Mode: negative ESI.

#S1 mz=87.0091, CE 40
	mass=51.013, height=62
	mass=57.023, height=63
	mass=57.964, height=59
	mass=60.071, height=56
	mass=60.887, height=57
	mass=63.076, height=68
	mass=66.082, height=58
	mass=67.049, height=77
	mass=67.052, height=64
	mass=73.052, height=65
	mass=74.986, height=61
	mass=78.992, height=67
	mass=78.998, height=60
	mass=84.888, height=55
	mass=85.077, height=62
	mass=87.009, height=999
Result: Best ion formula, uncertain: C3H3O3-. This scan alone may not settle the call. Retention time: 6.5 min.

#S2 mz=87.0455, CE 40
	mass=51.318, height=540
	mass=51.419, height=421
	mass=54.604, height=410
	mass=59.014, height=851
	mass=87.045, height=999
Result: Best ion formula, uncertain: C4H7O2-. Possibly formed in the source. The spectrum may be mixed. Retention time: 6.4 min.

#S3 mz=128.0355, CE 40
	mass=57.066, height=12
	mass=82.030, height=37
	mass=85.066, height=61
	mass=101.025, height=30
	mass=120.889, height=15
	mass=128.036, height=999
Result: The ion is C5H6NO3-. Retention time: 6.3 min.

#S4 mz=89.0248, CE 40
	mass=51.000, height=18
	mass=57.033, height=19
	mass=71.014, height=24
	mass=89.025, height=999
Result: Likely formula C3H6O3 ([M-H]-, ion C3H5O3-). Retention time: 6.6 min.

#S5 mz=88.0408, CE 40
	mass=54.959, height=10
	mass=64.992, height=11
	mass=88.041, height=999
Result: Best ion formula, uncertain: C3H6NO2-. This scan alone may not settle the call. Retention time: 6.9 min.

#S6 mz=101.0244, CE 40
	mass=51.839, height=74
	mass=57.034, height=307 <C3H5O- loss of CO2>
	mass=59.014, height=999 <C2H3O2- loss of C2H2O>
	mass=73.030, height=640 <C3H5O2- loss of CO>
	mass=93.353, height=84
Result: The ion is C4H5O3-. Confidence 1.00. Retention time: 6.6 min.

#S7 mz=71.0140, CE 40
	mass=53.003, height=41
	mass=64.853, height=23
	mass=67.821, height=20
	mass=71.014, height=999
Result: Best ion formula, uncertain: C3H3O2-. This scan alone may not settle the call. Retention time: 6.6 min.

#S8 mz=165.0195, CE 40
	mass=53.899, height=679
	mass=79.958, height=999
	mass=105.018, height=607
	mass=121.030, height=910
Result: The ion is C8H5O4-. The spectrum may be mixed. Retention time: 6.7 min.

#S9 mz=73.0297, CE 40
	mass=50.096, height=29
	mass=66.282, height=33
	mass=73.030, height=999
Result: Best ion formula, uncertain: C3H5O2-. This scan alone may not settle the call. Retention time: 6.7 min.

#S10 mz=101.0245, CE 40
	mass=57.034, height=419 <C3H5O- loss of CO2>
	mass=58.572, height=79
	mass=59.014, height=999 <C2H3O2- loss of C2H2O>
	mass=73.030, height=461 <C3H5O2- loss of CO>
	mass=73.254, height=83
Result: The ion is C4H5O3-. Confidence 1.00. Retention time: 6.4 min.

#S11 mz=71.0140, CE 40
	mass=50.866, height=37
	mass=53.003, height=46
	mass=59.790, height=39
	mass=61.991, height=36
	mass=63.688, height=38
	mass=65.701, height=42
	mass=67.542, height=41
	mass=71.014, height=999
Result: The ion is C3H3O2-. This scan alone may not settle the call. Retention time: 6.8 min.

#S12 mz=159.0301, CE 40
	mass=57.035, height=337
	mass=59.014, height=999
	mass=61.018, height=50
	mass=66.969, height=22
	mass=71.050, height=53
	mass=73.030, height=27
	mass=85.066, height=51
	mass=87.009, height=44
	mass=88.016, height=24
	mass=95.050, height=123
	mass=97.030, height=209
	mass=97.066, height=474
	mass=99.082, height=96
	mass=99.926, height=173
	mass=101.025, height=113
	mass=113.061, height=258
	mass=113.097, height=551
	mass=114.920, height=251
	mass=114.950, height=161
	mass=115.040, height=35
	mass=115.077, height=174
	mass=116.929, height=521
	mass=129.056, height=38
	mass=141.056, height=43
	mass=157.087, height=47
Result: The ion is C6H7O5-. The spectrum may be mixed. Retention time: 6.4 min.

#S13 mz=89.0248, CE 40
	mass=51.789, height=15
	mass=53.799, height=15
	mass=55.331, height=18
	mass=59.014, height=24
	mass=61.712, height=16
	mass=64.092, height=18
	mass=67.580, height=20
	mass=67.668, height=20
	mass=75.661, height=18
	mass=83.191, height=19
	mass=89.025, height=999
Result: Best ion formula, uncertain: C3H5O3-. This scan alone may not settle the call. Retention time: 6.8 min.

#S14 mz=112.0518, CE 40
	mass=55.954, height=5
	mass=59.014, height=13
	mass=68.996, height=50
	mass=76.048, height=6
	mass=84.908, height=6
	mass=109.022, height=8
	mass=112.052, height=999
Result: Best ion formula, uncertain: C4H6N3O-. Retention time: 6.7 min.

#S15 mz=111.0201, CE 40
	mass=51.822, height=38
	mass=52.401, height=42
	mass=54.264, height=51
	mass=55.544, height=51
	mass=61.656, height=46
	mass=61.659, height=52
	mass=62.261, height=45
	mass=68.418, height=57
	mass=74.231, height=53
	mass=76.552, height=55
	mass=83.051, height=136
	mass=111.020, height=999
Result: The ion is C4H3N2O2-. This scan alone may not settle the call. Retention time: 6.6 min.

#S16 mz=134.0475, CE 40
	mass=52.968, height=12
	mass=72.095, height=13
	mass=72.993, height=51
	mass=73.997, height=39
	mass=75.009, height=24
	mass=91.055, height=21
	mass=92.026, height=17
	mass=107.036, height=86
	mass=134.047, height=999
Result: The ion is C5H4N5-. Retention time: 6.4 min.

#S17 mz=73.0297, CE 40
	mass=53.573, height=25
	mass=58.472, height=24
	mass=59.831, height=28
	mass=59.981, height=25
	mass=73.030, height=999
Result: The ion is C3H5O2-. Possibly formed in the source. Retention time: 6.3 min.

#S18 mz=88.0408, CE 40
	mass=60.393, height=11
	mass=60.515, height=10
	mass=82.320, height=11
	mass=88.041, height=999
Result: Best ion formula, uncertain: C3H6NO2-. This scan alone may not settle the call. Retention time: 6.5 min.

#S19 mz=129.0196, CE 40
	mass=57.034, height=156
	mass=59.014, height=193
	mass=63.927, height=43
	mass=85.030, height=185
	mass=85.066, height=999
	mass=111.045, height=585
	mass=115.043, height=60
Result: Likely formula C5H6O4 ([M-H]-, ion C5H5O4-). The spectrum may be mixed. Retention time: 6.6 min.

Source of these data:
Organism or sample type: Mus musculus
MS platform: Thermo Q Exactive Plus Orbitrap
This injection: material: bone marrow-derived macrophages; treatment: untreated; genotype: wild type; chromatography: HILIC; XBridge Amide (100 x 4.6mm, 3.5um)
Dataset: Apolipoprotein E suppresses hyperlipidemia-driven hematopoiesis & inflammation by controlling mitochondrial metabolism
